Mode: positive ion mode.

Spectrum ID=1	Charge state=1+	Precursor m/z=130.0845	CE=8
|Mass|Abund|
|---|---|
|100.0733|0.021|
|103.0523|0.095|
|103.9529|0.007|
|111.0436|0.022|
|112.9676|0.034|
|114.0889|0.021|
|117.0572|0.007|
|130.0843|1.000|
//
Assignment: Ion formula C6H12NO2+; adduct and structure open. This scan alone may not settle the call. RT 122 s.

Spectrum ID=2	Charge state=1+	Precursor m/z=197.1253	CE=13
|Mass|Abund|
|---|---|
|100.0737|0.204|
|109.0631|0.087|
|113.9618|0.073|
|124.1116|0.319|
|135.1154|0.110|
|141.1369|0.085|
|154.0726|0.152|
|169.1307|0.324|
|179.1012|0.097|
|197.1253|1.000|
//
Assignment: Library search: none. Formula: undetermined. Precursor loses CO to 169.1307. Low-mass fragments fit 141.1369 C8H17N2+. RT 154 s.

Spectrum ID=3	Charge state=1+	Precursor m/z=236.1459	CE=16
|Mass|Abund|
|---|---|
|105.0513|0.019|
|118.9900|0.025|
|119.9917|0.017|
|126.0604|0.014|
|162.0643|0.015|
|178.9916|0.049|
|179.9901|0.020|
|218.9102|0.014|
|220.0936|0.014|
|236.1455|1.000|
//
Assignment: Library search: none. Formula: undetermined. RT 133 s.

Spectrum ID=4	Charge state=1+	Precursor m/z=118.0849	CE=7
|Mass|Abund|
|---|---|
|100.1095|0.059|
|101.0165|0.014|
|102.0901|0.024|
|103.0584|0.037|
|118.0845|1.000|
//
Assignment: Tentative composition C5H12NO2+. This scan alone may not settle the call. RT 162 s.

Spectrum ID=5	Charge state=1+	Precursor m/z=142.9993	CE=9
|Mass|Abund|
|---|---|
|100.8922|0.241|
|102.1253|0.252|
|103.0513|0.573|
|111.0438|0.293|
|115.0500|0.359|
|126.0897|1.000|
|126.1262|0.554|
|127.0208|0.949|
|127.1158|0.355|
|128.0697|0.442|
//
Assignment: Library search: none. Formula: undetermined. RT 116 s.

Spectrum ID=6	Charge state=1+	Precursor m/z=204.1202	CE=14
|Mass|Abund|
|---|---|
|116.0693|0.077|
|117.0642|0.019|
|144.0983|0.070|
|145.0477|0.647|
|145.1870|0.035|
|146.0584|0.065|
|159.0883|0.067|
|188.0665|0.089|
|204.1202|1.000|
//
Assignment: Tentative composition C9H18NO4+. (p = 0.81). RT 136 s.
Annotated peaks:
- 116.0693: C5H10NO2+ (loss of C4H8O2)
- 145.0477: C6H9O4+ (loss of C3H9N)
- 204.1202: precursor

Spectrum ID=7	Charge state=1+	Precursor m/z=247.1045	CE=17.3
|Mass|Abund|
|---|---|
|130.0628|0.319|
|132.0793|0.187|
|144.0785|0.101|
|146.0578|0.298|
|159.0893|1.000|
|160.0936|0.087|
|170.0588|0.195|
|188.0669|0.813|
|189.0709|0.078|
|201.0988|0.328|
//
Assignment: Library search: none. Formula: undetermined. Precursor loses CH2O2 to 201.0988. Low-mass fragments fit 132.0793 C9H10N+. RT 149 s.

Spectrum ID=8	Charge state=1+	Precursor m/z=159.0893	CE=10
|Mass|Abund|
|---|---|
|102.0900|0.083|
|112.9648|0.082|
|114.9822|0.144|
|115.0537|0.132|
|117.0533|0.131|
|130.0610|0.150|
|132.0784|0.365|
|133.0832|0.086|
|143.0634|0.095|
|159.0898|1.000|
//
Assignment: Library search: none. Formula: undetermined. Precursor loses HCN to 132.0784. Low-mass fragments fit 117.0533 C5H9O3+, 115.0537 C9H7+. RT 159 s.

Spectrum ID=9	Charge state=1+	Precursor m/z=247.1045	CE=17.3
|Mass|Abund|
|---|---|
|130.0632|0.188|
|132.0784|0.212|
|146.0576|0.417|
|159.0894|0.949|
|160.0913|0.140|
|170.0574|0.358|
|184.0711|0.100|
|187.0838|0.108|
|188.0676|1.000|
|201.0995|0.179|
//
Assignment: Tentative composition C13H15N2O3+. Another ion of the same compound would help confirm this. Much of the strong signal is not assigned to this ion. RT 126 s.

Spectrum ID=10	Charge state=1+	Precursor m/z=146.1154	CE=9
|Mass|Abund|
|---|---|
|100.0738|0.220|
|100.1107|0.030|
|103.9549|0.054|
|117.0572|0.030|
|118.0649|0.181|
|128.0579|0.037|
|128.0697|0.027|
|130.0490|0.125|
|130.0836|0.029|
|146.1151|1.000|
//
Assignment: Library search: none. Formula: undetermined. Precursor loses CH2O2 to 100.1107, C2H6O to 100.0738. Low-mass fragments fit 100.1107 C6H14N+. RT 119 s.

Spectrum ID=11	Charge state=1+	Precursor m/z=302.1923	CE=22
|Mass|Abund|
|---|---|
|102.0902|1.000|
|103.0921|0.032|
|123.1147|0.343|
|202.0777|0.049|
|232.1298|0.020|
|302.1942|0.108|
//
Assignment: Ion C15H28NO5+, likely [M+H]+ of C15H27NO5; structure open. This scan alone may not settle the call. (p = 0.90). RT 150 s.
Annotated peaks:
- 102.0902: C5H12NO+
- 302.1942: precursor
Chance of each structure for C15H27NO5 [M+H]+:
- CC1(C)CC(OC(=O)CCC(=O)O)CC(C)(C)N1CCO: 0.39
- CCON1C(C)(C)CC(OC(=O)CCC(=O)O)CC1(C)C: 0.08
- CC(O)N1C(C)(C)CC(OC(=O)CCC(=O)O)CC1(C)C: 0.04
- something else: 0.49

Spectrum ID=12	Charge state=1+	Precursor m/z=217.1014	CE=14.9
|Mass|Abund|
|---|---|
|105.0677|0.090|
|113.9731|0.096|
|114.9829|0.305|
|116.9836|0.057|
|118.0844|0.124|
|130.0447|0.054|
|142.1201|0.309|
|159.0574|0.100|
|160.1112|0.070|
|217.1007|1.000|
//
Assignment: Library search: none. Formula: undetermined. RT 145 s.

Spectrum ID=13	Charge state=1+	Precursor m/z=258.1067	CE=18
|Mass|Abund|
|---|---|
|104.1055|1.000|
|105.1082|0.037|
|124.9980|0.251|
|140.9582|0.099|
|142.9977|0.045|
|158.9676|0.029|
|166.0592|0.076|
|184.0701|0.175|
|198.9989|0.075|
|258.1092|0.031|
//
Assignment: Ion formula C8H21NO6P+; adduct and structure open. Likely class: Glycerophospholipids. This scan alone may not settle the call. (p = 0.97). RT 133 s.
Annotated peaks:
- 104.1055: C5H14NO+ (loss of C3H7O5P)
- 124.9980: C2H6O4P+ (loss of C6H15NO2)
- 258.1092: precursor

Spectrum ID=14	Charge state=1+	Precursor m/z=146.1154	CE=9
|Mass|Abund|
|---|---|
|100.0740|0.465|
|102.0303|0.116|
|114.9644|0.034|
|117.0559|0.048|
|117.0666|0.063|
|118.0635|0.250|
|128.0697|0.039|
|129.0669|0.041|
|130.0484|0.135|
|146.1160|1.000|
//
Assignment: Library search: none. Formula: undetermined. Precursor loses C2H6O to 100.0740. RT 140 s.

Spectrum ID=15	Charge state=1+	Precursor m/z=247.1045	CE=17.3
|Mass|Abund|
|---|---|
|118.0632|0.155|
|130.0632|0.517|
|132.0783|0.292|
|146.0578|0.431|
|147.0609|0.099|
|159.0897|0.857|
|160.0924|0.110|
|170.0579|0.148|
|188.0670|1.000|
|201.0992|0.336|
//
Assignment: Tentative composition C13H15N2O3+. This spectrum alone may not be enough to confirm it. RT 158 s.

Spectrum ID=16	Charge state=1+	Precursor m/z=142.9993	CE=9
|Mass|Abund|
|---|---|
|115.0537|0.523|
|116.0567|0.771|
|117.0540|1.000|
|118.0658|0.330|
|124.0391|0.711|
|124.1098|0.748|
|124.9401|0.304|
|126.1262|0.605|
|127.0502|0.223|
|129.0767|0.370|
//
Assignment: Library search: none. Formula: undetermined. RT 159 s.

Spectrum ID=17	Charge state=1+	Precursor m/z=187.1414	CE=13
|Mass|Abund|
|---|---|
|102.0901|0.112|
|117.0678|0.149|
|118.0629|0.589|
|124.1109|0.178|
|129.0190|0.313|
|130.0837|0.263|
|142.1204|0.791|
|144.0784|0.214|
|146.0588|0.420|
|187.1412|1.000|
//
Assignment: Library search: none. Formula: undetermined. Precursor loses CH3NO to 142.1204. Low-mass fragments fit 124.1109 C8H14N+. RT 116 s.

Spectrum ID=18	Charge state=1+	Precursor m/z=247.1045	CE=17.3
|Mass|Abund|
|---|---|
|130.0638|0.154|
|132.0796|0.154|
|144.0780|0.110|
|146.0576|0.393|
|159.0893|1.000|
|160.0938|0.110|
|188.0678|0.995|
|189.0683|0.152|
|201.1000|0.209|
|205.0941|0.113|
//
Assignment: Tentative composition C13H15N2O3+. Another ion of the same compound would help confirm this. Much of the strong signal is not assigned to this ion. RT 117 s.

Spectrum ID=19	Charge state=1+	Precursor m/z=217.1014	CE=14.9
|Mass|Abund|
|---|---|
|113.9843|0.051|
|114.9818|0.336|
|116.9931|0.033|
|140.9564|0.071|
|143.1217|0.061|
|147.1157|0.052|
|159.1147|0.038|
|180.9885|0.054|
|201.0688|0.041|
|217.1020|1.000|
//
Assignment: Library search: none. Formula: undetermined. Low-mass fragments fit 159.1147 C12H15+. RT 163 s.

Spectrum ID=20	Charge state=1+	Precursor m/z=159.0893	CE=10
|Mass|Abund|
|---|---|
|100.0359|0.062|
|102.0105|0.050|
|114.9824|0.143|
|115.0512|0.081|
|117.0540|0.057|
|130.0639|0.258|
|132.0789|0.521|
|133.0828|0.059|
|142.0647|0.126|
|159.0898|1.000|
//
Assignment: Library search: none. Formula: undetermined. Precursor loses HCN to 132.0789. Low-mass fragments fit 142.0647 C10H8N+, 132.0789 C9H10N+, 130.0639 C9H8N+, 117.0540 C5H9O3+. Commonly read as 130.0639 (indole methylene), though other structures fit. RT 137 s.

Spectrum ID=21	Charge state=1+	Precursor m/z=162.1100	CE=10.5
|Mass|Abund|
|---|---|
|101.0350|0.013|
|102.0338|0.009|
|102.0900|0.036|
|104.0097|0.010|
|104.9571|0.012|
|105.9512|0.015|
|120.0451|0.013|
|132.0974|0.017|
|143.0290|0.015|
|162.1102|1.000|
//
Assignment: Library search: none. Formula: undetermined. Precursor loses C2H4O2 to 102.0900. RT 162 s.

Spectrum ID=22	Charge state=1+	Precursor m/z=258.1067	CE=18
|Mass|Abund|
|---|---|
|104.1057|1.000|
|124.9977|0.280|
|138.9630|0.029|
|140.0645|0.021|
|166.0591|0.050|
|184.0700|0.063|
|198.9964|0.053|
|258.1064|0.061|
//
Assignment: Ion formula C8H21NO6P+; adduct and structure open. Likely class: Glycerophospholipids. This scan alone may not settle the call. (p = 0.97). RT 122 s.
Annotated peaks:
- 104.1057: C5H14NO+ (loss of C3H7O5P)
- 258.1064: precursor

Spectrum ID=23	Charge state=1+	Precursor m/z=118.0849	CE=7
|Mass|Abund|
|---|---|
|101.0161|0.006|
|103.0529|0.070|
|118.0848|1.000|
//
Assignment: Tentative composition C5H12NO2+. This scan alone may not settle the call. RT 153 s.

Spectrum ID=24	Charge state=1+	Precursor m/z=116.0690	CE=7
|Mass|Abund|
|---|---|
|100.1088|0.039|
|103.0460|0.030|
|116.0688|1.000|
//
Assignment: Ion formula C5H10NO2+; adduct and structure open. Possibly formed in the source. RT 149 s.

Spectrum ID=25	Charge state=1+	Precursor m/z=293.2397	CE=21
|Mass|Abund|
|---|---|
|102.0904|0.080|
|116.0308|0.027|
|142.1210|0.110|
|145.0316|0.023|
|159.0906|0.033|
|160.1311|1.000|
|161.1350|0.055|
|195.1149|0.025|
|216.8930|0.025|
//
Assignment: [M+H]+ of C14H32N2O4; best candidate, uncertain: Edetol, CC(O)CN(CCN(CC(C)O)CC(C)O)CC(C)O. (p = 0.52). RT 158 s.
Annotated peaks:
- 102.0904: C5H12NO+ (loss of C9H21NO3)
- 142.1210: C8H16NO+ (loss of C6H17NO3)
- 160.1311: C8H18NO2+ (loss of C6H15NO2)
Chance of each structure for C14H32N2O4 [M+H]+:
- Edetol, CC(O)CN(CCN(CC(C)O)CC(C)O)CC(C)O: 0.52
- something else: 0.48

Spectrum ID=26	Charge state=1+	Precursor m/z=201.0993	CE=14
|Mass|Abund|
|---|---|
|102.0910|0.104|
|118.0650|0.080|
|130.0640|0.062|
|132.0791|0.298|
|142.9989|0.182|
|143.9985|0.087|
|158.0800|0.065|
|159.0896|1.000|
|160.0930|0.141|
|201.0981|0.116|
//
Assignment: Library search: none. Formula: undetermined. Precursor loses C2H2O to 159.0896. Low-mass fragments fit 159.0896 C10H11N2+, 158.0800 C7H12NO3+, 132.0791 C9H10N+, 130.0640 C9H8N+, 118.0650 C8H8N+, 102.0910 C5H12NO+. Commonly read as 159.0896 (tryptophan immonium), though other structures fit. RT 128 s.

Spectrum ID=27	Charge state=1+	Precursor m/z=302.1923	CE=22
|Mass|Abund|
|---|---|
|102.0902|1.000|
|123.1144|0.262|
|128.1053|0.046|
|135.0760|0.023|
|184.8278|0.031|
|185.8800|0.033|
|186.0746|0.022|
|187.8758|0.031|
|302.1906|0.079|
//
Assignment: [M+H]+ of C15H27NO5; best candidate, uncertain: CC1(C)CC(OC(=O)CCC(=O)O)CC(C)(C)N1CCO. This scan alone may not settle the call. (p = 0.58). RT 127 s.
Annotated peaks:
- 102.0902: C5H12NO+
- 128.1053: C7H14NO+ (loss of C8H14O4)
- 302.1906: precursor
Chance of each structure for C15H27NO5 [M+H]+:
- CC1(C)CC(OC(=O)CCC(=O)O)CC(C)(C)N1CCO: 0.58
- CC1(C)CC(O)CC(C)(C)N1CCOC(=O)CCC(=O)O: 0.04
- CCON1C(C)(C)CC(OC(=O)CCC(=O)O)CC1(C)C: 0.03
- CC(O)N1C(C)(C)CC(OC(=O)CCC(=O)O)CC1(C)C: 0.03
- something else: 0.32

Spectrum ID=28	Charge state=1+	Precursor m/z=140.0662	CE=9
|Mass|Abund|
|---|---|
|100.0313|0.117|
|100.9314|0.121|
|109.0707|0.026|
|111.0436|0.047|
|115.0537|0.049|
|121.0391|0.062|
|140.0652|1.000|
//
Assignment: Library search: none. Formula: undetermined. RT 117 s.

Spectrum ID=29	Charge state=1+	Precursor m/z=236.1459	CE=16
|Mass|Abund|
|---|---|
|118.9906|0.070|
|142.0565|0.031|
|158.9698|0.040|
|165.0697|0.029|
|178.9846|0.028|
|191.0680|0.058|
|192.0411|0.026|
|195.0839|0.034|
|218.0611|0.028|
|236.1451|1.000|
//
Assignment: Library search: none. Formula: undetermined. RT 144 s.

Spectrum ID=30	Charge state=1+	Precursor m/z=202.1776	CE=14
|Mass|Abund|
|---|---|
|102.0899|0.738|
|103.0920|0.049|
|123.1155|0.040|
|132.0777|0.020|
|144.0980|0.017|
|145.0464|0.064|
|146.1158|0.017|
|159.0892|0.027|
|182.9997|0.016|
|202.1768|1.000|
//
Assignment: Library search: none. Formula candidates: C11H24NO2+ 0.45. RT 157 s.

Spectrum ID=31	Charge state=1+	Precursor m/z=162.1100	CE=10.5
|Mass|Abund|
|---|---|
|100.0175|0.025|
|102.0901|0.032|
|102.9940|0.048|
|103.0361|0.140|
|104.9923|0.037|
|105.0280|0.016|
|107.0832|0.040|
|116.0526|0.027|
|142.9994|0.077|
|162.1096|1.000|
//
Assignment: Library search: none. Formula: undetermined. Precursor loses C3H9N to 103.0361, C2H4O2 to 102.0901. RT 123 s.

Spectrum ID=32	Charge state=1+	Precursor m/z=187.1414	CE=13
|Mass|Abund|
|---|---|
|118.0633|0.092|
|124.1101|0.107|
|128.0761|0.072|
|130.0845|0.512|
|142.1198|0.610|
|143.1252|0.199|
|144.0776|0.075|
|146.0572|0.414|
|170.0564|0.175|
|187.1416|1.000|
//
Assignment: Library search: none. Formula: undetermined. Precursor loses CH3NO to 142.1198. Low-mass fragments fit 124.1101 C8H14N+. RT 126 s.

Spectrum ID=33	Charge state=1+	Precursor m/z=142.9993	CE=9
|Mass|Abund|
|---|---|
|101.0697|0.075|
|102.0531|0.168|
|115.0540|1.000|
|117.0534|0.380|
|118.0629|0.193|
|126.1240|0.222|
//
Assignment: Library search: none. Formula: undetermined. RT 126 s.

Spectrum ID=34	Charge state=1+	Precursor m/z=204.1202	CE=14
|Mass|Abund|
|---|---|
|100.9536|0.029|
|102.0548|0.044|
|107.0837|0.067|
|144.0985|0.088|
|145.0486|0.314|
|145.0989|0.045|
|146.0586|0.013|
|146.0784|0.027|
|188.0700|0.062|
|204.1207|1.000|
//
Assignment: Ion formula C9H18NO4+; adduct and structure open. This scan alone may not settle the call. (p = 0.95). RT 148 s.
Annotated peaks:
- 102.0548: C4H8NO2+ (loss of C5H10O2)
- 107.0837: C8H11+ (loss of CH7NO4)
- 145.0486: C6H9O4+ (loss of C3H9N)
- 204.1207: precursor

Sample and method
Species: Homo sapiens
MS platform: Agilent 6550 QTOF
Material: follicular fluid
Method: RPLC positive mode
Sample metadata: fertility status: Control; sample source: Follicular fluid
Data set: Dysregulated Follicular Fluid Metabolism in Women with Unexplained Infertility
